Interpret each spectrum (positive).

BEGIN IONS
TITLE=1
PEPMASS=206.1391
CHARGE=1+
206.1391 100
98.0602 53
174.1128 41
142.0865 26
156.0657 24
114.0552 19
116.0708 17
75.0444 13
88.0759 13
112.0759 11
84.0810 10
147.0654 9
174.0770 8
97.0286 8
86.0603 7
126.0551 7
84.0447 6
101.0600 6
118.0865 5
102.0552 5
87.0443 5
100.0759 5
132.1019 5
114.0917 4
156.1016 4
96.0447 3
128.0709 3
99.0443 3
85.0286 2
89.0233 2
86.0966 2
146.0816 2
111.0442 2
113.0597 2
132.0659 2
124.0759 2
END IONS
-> Fragments with one fitting formula: 174.1128 C8H16NO3+, 132.1019 C6H14NO2+, 118.0865 C5H12NO2+, 116.0708 C5H10NO2+, 114.0917 C6H12NO+, 102.0552 C4H8NO2+, 101.0600 C5H9O2+, 100.0759 C5H10NO+, 88.0759 C4H10NO+, 87.0443 C4H7O2+, 86.0603 C4H8NO+, 84.0810 C5H10N+, 75.0444 C3H7O2+. Observed at 57 s.

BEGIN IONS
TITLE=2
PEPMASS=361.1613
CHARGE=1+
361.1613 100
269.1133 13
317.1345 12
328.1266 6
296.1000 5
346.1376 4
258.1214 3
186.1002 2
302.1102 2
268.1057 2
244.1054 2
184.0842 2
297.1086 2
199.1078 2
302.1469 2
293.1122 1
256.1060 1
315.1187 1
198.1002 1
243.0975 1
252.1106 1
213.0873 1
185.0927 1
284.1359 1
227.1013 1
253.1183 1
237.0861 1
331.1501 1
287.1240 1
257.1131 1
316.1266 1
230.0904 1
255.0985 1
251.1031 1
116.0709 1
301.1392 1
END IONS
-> No confident match or formula. Observed at 54 s.

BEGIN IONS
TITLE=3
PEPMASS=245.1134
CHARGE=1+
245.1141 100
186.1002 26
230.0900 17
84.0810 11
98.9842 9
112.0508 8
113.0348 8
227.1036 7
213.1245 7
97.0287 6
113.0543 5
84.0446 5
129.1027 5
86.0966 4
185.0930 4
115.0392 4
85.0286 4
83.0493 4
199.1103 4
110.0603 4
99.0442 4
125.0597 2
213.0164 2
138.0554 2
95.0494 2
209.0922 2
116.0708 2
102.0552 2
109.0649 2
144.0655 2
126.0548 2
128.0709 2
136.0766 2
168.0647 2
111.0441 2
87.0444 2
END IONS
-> Fragments with one fitting formula: 144.0655 C6H10NO3+, 138.0554 C7H8NO2+, 136.0766 C8H10NO+, 129.1027 C6H13N2O+, 128.0709 C6H10NO2+, 125.0597 C7H9O2+, 116.0708 C5H10NO2+, 115.0392 C5H7O3+, 113.0348 C4H5N2O2+, 112.0508 C4H6N3O+, 111.0441 C6H7O2+, 110.0603 C6H8NO+, 109.0649 C7H9O+, 102.0552 C4H8NO2+, 99.0442 C5H7O2+, 97.0287 C5H5O2+, 95.0494 C6H7O+, 87.0444 C4H7O2+, 86.0966 C5H12N+, 85.0286 C4H5O2+, 84.0810 C5H10N+, 84.0446 C4H6NO+, 83.0493 C5H7O+. Observed at 50 s.

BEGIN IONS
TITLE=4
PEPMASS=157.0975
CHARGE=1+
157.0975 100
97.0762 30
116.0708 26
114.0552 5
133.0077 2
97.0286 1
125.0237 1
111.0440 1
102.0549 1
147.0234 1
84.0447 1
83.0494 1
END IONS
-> Fragments with one fitting formula: 116.0708 C5H10NO2+, 114.0552 C5H8NO2+, 97.0762 C5H9N2+. Observed at 52 s.

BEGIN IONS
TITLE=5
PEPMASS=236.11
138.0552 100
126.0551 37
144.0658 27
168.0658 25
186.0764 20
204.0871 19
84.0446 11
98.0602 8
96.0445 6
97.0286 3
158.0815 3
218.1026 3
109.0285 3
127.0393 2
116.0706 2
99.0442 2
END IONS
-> Fragments with one fitting formula: 98.0602 C5H8NO+, 96.0445 C5H6NO+, 84.0446 C4H6NO+. Observed at 52 s.

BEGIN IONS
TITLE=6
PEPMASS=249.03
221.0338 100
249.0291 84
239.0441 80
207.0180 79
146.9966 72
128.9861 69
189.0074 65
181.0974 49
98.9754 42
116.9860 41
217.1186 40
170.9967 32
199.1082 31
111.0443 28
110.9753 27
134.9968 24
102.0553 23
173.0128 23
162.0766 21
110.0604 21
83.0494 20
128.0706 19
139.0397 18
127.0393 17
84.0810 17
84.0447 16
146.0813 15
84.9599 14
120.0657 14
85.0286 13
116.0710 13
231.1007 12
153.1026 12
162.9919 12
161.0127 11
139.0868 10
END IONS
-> Fragments with one fitting formula: 139.0397 C7H7O3+, 111.0443 C6H7O2+, 102.0553 C4H8NO2+, 85.0286 C4H5O2+, 84.0447 C4H6NO+, 83.0494 C5H7O+. Observed at 51 s.

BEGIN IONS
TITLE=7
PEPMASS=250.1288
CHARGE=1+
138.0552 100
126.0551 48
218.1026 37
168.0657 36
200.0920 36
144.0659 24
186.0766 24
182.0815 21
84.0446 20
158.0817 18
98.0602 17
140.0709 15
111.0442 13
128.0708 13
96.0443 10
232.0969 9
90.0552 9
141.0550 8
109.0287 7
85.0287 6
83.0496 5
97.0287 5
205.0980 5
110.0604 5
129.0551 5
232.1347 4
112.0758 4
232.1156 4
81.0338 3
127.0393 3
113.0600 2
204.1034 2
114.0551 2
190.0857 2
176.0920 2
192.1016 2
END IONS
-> Fragments with one fitting formula: 158.0817 C7H12NO3+, 144.0659 C6H10NO3+, 128.0708 C6H10NO2+, 98.0602 C5H8NO+, 90.0552 C3H8NO2+, 85.0287 C4H5O2+, 84.0446 C4H6NO+, 83.0496 C5H7O+. Observed at 62 s.

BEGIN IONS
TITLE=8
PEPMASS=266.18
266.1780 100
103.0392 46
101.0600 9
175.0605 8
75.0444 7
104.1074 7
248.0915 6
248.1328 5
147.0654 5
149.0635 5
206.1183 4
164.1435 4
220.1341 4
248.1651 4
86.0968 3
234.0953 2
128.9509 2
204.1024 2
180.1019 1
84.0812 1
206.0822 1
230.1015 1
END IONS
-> Fragments with one fitting formula: 104.1074 C5H14NO+, 86.0968 C5H12N+, 75.0444 C3H7O2+. Observed at 42 s.

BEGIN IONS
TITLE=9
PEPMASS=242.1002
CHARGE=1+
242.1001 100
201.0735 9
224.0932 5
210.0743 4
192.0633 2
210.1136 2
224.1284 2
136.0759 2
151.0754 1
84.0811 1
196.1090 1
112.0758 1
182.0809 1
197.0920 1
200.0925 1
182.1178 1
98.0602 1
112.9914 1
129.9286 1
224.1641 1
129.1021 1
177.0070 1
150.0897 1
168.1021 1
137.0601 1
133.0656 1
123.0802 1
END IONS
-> Fragments with one fitting formula: 112.0758 C6H10NO+, 98.0602 C5H8NO+, 84.0811 C5H10N+. Observed at 59 s.

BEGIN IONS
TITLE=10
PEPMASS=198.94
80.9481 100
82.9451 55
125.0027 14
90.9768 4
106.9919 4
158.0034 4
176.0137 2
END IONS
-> Reads as inorganic or metal-containing ion. This scan alone may not settle the call. Observed at 35 s.

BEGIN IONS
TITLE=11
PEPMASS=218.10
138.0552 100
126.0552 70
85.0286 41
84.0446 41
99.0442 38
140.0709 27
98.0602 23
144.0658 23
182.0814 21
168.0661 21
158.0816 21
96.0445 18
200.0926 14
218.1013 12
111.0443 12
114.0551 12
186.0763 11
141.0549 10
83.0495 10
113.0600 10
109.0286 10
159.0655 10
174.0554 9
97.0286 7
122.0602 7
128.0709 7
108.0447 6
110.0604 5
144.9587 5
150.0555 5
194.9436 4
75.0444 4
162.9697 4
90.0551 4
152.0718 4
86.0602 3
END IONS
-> Fragments with one fitting formula: 144.0658 C6H10NO3+. Observed at 60 s.

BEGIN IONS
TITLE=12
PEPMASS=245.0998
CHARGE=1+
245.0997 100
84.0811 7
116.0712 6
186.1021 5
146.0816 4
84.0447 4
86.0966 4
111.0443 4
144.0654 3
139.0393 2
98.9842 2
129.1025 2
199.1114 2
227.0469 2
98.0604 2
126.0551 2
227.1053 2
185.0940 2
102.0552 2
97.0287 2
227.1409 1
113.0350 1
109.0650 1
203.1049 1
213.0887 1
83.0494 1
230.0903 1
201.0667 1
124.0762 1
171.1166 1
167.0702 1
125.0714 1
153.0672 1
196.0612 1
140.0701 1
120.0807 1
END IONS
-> Fragments with one fitting formula: 171.1166 C13H15+, 129.1025 C6H13N2O+, 126.0551 C6H8NO2+, 125.0714 C6H9N2O+, 124.0762 C7H10NO+, 120.0807 C8H10N+, 116.0712 C5H10NO2+, 113.0350 C4H5N2O2+, 109.0650 C7H9O+, 102.0552 C4H8NO2+, 98.0604 C5H8NO+, 86.0966 C5H12N+, 84.0811 C5H10N+, 84.0447 C4H6NO+, 83.0494 C5H7O+. Observed at 55 s.

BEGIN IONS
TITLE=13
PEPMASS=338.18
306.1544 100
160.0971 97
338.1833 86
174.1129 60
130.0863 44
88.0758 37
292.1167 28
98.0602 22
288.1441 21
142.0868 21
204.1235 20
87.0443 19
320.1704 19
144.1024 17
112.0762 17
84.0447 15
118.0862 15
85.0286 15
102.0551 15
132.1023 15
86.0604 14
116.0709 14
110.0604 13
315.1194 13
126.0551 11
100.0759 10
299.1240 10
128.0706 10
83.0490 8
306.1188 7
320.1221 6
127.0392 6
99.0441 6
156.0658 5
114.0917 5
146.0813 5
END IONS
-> Fragments with one fitting formula: 174.1129 C8H16NO3+, 160.0971 C7H14NO3+, 144.1024 C7H14NO2+, 142.0868 C7H12NO2+, 132.1023 C6H14NO2+, 130.0863 C6H12NO2+, 128.0706 C6H10NO2+, 127.0392 C6H7O3+, 126.0551 C6H8NO2+, 118.0862 C5H12NO2+, 116.0709 C5H10NO2+, 112.0762 C6H10NO+, 110.0604 C6H8NO+, 102.0551 C4H8NO2+, 100.0759 C5H10NO+, 99.0441 C5H7O2+, 98.0602 C5H8NO+, 88.0758 C4H10NO+, 87.0443 C4H7O2+, 86.0604 C4H8NO+, 85.0286 C4H5O2+, 84.0447 C4H6NO+. Observed at 57 s.

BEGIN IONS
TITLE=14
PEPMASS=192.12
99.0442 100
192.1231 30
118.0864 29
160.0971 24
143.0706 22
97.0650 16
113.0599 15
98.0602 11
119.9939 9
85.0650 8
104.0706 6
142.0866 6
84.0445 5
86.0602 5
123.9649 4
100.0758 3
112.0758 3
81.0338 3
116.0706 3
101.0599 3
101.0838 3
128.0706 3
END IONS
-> Fragments with one fitting formula: 118.0864 C5H12NO2+. Observed at 59 s.

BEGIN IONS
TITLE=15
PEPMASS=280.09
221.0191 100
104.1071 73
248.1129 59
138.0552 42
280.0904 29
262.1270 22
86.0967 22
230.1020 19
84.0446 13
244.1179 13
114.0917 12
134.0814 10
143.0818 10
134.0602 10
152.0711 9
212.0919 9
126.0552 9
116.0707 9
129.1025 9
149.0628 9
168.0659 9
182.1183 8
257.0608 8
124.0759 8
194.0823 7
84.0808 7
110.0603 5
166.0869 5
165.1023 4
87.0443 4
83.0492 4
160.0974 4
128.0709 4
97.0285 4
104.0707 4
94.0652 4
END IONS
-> Fragments with one fitting formula: 168.0659 C8H10NO3+, 152.0711 C8H10NO2+, 143.0818 C6H11N2O2+, 138.0552 C7H8NO2+, 134.0814 C5H12NO3+, 129.1025 C6H13N2O+, 126.0552 C6H8NO2+, 124.0759 C7H10NO+, 116.0707 C5H10NO2+, 114.0917 C6H12NO+, 110.0603 C6H8NO+, 86.0967 C5H12N+, 84.0808 C5H10N+, 84.0446 C4H6NO+. Observed at 38 s.

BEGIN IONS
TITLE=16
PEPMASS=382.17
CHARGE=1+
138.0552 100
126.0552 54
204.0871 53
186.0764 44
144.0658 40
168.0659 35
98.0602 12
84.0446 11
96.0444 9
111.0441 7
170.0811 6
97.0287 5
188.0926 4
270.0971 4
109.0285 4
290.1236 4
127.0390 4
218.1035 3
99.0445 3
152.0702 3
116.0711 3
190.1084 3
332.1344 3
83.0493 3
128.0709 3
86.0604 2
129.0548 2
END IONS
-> Fragments with one fitting formula: 168.0659 C8H10NO3+, 144.0658 C6H10NO3+, 138.0552 C7H8NO2+, 126.0552 C6H8NO2+, 111.0441 C6H7O2+, 98.0602 C5H8NO+, 96.0444 C5H6NO+, 84.0446 C4H6NO+. Observed at 58 s.

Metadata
Source given for the study: environmental samples
Mass spectrometer: Q Exactive
Study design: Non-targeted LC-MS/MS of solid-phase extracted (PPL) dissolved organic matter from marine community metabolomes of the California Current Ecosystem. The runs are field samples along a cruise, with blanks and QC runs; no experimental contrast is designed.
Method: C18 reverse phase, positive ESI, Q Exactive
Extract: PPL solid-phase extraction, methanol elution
Material: seawater dissolved organic matter
Latitude and longitude as deposited: 34.85 N, 121.42 W
Dataset: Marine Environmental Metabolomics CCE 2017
